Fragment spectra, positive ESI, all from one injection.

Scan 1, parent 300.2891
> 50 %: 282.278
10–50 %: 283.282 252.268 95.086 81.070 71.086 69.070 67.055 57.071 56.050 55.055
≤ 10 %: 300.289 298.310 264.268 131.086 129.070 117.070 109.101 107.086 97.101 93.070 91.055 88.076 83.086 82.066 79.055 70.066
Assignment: Likely formula C18H37NO2 ([M+H]+, ion C18H38NO2+). tR 2.8 min.

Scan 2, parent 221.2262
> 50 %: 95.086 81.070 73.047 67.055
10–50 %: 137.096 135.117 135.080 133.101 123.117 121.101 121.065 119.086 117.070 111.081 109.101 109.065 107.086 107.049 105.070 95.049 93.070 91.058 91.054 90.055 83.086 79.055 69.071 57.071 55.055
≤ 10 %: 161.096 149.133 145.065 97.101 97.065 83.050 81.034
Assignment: The ion is C16H29+. tR 0.2 min.
Peaks: m/z 149.133 C11H17+ (C5H12 lost); m/z 135.117 C10H15+ (C6H14 lost); m/z 123.117 C9H15+ (C7H14 lost); m/z 121.101 C9H13+; m/z 109.101 C8H13+; m/z 107.086 C8H11+; m/z 97.101 C7H13+; m/z 95.086 C7H11+; m/z 93.070 C7H9+; m/z 83.086 C6H11+; m/z 81.070 C6H9+; m/z 79.055 C6H7+; m/z 69.071 C5H9+; m/z 67.055 C5H7+; m/z 57.071 C4H9+; m/z 55.055 C4H7+

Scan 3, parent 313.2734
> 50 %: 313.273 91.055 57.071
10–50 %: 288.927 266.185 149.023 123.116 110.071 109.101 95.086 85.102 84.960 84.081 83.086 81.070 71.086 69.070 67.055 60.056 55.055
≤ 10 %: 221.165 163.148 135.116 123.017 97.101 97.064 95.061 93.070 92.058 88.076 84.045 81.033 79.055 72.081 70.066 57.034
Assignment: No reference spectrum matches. No confident formula. Small ions: 123.116 C9H15+, 110.071 C5H8N3+, 109.101 C8H13+, 97.101 C7H13+, 95.086 C7H11+, 95.061 C5H7N2+, 93.070 C7H9+, 91.055 C7H7+, 88.076 C4H10NO+, 85.102 C6H13+, 84.081 C5H10N+, 84.045 C4H6NO+, 83.086 C6H11+, 81.070 C6H9+, 79.055 C6H7+, 72.081 C4H10N+, 71.086 C5H11+, 70.066 C4H8N+, 69.070 C5H9+, 67.055 C5H7+, 57.071 C4H9+, 57.034 C3H5O+, 55.055 C4H7+. Commonly read as 110.071 (histidine immonium), 91.055 (benzyl or tropylium), 84.081 (lysine or pipecolate immonium), though other structures fit. tR 1.8 min.

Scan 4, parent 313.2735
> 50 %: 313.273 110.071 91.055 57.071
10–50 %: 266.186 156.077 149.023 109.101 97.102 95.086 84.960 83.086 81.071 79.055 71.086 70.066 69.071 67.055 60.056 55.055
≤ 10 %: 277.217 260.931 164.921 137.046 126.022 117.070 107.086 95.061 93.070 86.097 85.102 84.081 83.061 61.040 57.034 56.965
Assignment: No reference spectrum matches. No confident formula. Small ions: 110.071 C5H8N3+, 109.101 C8H13+, 107.086 C8H11+, 97.102 C7H13+, 95.086 C7H11+, 95.061 C5H7N2+, 93.070 C7H9+, 91.055 C7H7+, 86.097 C5H12N+, 85.102 C6H13+, 84.081 C5H10N+, 83.086 C6H11+, 83.061 C4H7N2+, 81.071 C6H9+, 79.055 C6H7+, 71.086 C5H11+, 70.066 C4H8N+, 69.071 C5H9+, 67.055 C5H7+, 57.071 C4H9+, 57.034 C3H5O+, 55.055 C4H7+. Commonly read as 110.071 (histidine immonium), 91.055 (benzyl or tropylium), 70.066 (proline immonium), though other structures fit. tR 1.2 min.

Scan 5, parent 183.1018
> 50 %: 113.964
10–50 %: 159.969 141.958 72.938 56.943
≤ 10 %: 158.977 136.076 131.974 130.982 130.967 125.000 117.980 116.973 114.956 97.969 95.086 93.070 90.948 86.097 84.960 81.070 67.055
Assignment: Tentative composition C10H15O3+. The call may need more than this one scan. Some main peaks are unassigned, so the spectrum may be mixed. tR 1.3 min.

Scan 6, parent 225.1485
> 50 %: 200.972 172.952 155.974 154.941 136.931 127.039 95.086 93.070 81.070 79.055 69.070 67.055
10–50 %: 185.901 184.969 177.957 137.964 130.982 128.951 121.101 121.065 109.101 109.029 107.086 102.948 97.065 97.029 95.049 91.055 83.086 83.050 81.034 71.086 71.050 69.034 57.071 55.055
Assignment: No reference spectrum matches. No confident formula. Small ions: 127.039 C6H7O3+, 121.101 C9H13+, 121.065 C8H9O+, 109.101 C8H13+, 109.029 C6H5O2+, 107.086 C8H11+, 97.065 C6H9O+, 97.029 C5H5O2+, 95.086 C7H11+, 95.049 C6H7O+, 93.070 C7H9+, 91.055 C7H7+, 83.086 C6H11+, 83.050 C5H7O+, 81.070 C6H9+, 81.034 C5H5O+, 79.055 C6H7+, 71.086 C5H11+, 71.050 C4H7O+, 69.070 C5H9+, 69.034 C4H5O+, 67.055 C5H7+, 57.071 C4H9+, 55.055 C4H7+. Commonly read as 91.055 (benzyl or tropylium), though other structures fit. tR 0.7 min.

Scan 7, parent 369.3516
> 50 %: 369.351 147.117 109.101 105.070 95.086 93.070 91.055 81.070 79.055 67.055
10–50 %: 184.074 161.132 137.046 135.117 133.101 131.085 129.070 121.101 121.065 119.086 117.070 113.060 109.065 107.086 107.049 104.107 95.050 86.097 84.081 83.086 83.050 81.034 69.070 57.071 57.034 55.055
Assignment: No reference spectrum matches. No confident formula. Small ions: 161.132 C12H17+, 147.117 C11H15+, 135.117 C10H15+, 133.101 C10H13+, 131.085 C10H11+, 129.070 C10H9+, 121.101 C9H13+, 121.065 C8H9O+, 119.086 C9H11+, 117.070 C9H9+, 113.060 C6H9O2+, 109.101 C8H13+, 109.065 C7H9O+, 107.086 C8H11+, 107.049 C7H7O+, 105.070 C8H9+, 104.107 C5H14NO+, 95.086 C7H11+, 95.050 C6H7O+, 93.070 C7H9+, 91.055 C7H7+, 86.097 C5H12N+, 84.081 C5H10N+, 83.086 C6H11+, 83.050 C5H7O+, 81.070 C6H9+, 81.034 C5H5O+, 79.055 C6H7+, 69.070 C5H9+, 67.055 C5H7+, 57.071 C4H9+, 57.034 C3H5O+, 55.055 C4H7+. Commonly read as 104.107 (choline), 91.055 (benzyl or tropylium), 84.081 (lysine or pipecolate immonium), though other structures fit. tR 2.4 min.

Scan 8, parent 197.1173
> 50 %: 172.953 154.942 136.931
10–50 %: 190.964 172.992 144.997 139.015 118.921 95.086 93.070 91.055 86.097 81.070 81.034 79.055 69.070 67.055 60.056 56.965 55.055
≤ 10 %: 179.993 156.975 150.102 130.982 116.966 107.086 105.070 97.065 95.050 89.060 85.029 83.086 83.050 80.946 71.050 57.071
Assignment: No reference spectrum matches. No confident formula. Small ions: 150.102 C8H12N3+, 107.086 C8H11+, 105.070 C8H9+, 97.065 C6H9O+, 95.086 C7H11+, 95.050 C6H7O+, 93.070 C7H9+, 91.055 C7H7+, 89.060 C4H9O2+, 86.097 C5H12N+, 85.029 C4H5O2+, 83.086 C6H11+, 83.050 C5H7O+, 81.070 C6H9+, 81.034 C5H5O+, 79.055 C6H7+, 71.050 C4H7O+, 69.070 C5H9+, 67.055 C5H7+, 57.071 C4H9+, 55.055 C4H7+. tR 0.4 min.

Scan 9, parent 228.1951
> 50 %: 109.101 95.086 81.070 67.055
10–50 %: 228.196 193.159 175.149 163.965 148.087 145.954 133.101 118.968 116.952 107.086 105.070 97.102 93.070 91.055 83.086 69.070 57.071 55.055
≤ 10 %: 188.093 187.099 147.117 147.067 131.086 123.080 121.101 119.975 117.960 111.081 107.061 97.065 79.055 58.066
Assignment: Likely formula C13H22O2 ([M+NH4]+, ion C13H26NO2+). tR 3.6 min.
Peaks: m/z 228.196 C13H26NO2+ precursor; m/z 193.159 C13H21O+ (H2O + NH3 lost); m/z 175.149 C13H19+ (2 H2O + NH3 lost); m/z 147.117 C11H15+ (C2H11NO2 lost); m/z 133.101 C10H13+ (C3H13NO2 lost); m/z 123.080 C8H11O+; m/z 121.101 C9H13+; m/z 111.081 C7H11O+; m/z 109.101 C8H13+; m/z 107.086 C8H11+; m/z 105.070 C8H9+; m/z 97.102 C7H13+; m/z 97.065 C6H9O+; m/z 95.086 C7H11+; m/z 93.070 C7H9+; m/z 91.055 C7H7+; m/z 83.086 C6H11+; m/z 81.070 C6H9+; m/z 79.055 C6H7+; m/z 69.070 C5H9+; m/z 67.055 C5H7+; m/z 57.071 C4H9+; m/z 55.055 C4H7+

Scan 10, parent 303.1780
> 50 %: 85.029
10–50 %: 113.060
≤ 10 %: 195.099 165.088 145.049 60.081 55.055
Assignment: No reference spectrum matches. No confident formula. Small ions: 85.029 C4H5O2+, 60.081 C3H10N+. Commonly read as 85.029 (the acylcarnitine marker), though other structures fit. tR 2.3 min.

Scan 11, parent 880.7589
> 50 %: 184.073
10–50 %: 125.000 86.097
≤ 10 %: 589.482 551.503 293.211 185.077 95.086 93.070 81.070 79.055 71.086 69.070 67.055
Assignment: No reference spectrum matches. No confident formula. Small ions: 95.086 C7H11+, 86.097 C5H12N+, 81.070 C6H9+, 71.086 C5H11+, 67.055 C5H7+. tR 3.7 min.

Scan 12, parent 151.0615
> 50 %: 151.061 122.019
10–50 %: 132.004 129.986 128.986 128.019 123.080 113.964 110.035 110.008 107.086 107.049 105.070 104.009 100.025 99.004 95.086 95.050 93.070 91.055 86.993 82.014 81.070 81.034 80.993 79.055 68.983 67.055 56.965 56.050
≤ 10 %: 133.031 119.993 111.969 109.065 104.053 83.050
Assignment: Tentative composition C5H12NO2S+. The selected precursor is its M+1 isotope peak. tR 1.5 min.

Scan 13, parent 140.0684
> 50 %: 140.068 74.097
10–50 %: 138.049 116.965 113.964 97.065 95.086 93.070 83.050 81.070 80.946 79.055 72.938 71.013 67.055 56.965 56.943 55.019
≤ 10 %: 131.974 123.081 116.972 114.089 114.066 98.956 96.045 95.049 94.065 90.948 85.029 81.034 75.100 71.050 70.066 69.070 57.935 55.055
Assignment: Reads as inorganic or metal-containing ion. This scan alone may not settle the call. tR 2.3 min.

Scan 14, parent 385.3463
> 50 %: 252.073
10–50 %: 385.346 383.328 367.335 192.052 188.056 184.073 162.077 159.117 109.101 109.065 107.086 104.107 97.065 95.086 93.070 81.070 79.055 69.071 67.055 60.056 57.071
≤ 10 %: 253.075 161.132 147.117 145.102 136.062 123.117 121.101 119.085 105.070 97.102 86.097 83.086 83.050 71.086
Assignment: Likely formula C27H44O ([M+H]+, ion C27H45O+). Likely class: Steroids and steroid derivatives. tR 1.0 min.
Peaks: m/z 385.346 C27H45O+ precursor; m/z 159.117 C12H15+; m/z 147.117 C11H15+; m/z 145.102 C11H13+; m/z 123.117 C9H15+; m/z 121.101 C9H13+; m/z 119.085 C9H11+; m/z 109.101 C8H13+; m/z 109.065 C7H9O+; m/z 107.086 C8H11+; m/z 105.070 C8H9+; m/z 97.102 C7H13+; m/z 97.065 C6H9O+; m/z 95.086 C7H11+; m/z 93.070 C7H9+; m/z 83.086 C6H11+; m/z 83.050 C5H7O+; m/z 81.070 C6H9+; m/z 79.055 C6H7+; m/z 71.086 C5H11+; m/z 69.071 C5H9+; m/z 67.055 C5H7+; m/z 57.071 C4H9+
Chance of each structure for C27H44O [M+H]+: Vitamin D3, C=C1CCC(O)CC1=CC=C1CCCC2(C)C1CCC2C(C)CCCC(C)C: 0.22; CC(C)CCCC(C)C1CCC2C3CCC45CCC(=O)C4C5(C)C3CCC12C: 0.07; C=C1CCC(O)CC1=CC=C1CCCC2(C)C(CCCCCCCC)CCC12: 0.05; CC(C)CCCC(C)C1C(O)CC2C3CC=C4C=CCCC4(C)C3CCC21C: 0.04; not listed: 0.62

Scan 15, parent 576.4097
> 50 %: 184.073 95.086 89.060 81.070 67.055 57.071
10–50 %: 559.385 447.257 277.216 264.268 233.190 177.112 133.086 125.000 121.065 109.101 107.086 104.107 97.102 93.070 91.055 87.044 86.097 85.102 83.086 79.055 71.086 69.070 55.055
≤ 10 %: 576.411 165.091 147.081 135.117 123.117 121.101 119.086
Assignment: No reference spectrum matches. No confident formula. Mass differences fit NH3 to 559.385. Small ions: 135.117 C10H15+, 123.117 C9H15+, 121.101 C9H13+, 121.065 C8H9O+, 119.086 C9H11+, 109.101 C8H13+, 107.086 C8H11+, 104.107 C5H14NO+, 97.102 C7H13+, 95.086 C7H11+, 93.070 C7H9+, 91.055 C7H7+, 89.060 C4H9O2+, 87.044 C4H7O2+, 86.097 C5H12N+, 85.102 C6H13+, 83.086 C6H11+, 81.070 C6H9+, 79.055 C6H7+, 71.086 C5H11+, 69.070 C5H9+, 67.055 C5H7+, 57.071 C4H9+, 55.055 C4H7+. Commonly read as 89.060 (polyethylene glycol unit), though other structures fit. tR 3.3 min.

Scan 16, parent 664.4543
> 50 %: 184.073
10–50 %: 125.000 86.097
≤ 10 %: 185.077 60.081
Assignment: Likely the lipid PC 26:1;O (C34H66NO9P, [M+H]+). tR 3.1 min.
Peaks: m/z 184.073 C5H15NO4P+; m/z 125.000 C2H6O4P+; m/z 86.097 C5H12N+; m/z 60.081 C3H10N+

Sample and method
Sample origin: Mus musculus
Mass spectrometer: Q Exactive
Sample: extract: dichloromethane-methanol (3:1); method: C8 column, positive mode, Q Exactive; material: heart slices
Dataset: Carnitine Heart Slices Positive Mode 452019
